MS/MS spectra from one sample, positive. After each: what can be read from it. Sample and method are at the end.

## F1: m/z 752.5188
[146.981, 1.5] C2H5NaO4P+
[184.072, 3.4]
[282.279, 2.3] C18H36NO+
[439.202, 1.8]
[536.503, 1.6]
[547.471, 1.7]
[554.514, 12.7] C34H68NO4+
[569.454, 7.3]
[572.522, 19.9] C34H70NO5+
[693.445, 10.2] C37H67NaO8P+ loss of C3H9N
[734.571, 16.2]
[735.454, 1.3]
[735.580, 1.7]
[752.521, 100.0] C40H76NNaO8P+ precursor
Result: Probably PC 32:2, C40H76NO8P, as [M+Na]+. (p = 0.75). RT 5.7 min.

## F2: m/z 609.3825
[59.062, 6.4]
[327.077, 15.3]
[383.140, 27.5] C22H24O4P+
[439.202, 78.7] C26H32O4P+
[495.267, 46.0] C30H40O4P+
[551.327, 100.0] C34H48O4P+ loss of C2H6N2
[568.355, 5.9] C34H51NO4P+ loss of C2H3N
[609.378, 28.8] C36H54N2O4P+ precursor
Result: Tentative composition C36H54N2O4P+. Another ion of the same compound would help confirm this. (p = 0.83). RT 5.7 min.

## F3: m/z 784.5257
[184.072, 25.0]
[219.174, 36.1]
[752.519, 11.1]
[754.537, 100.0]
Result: Tentative composition C48H70N3O6+. Much of the strong signal is not assigned to this ion. RT 5.7 min.

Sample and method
Species: Mus musculus
This injection: treatment: maternal Mediterranean diet plus BPA; time: 10 months; material: plasma
Title: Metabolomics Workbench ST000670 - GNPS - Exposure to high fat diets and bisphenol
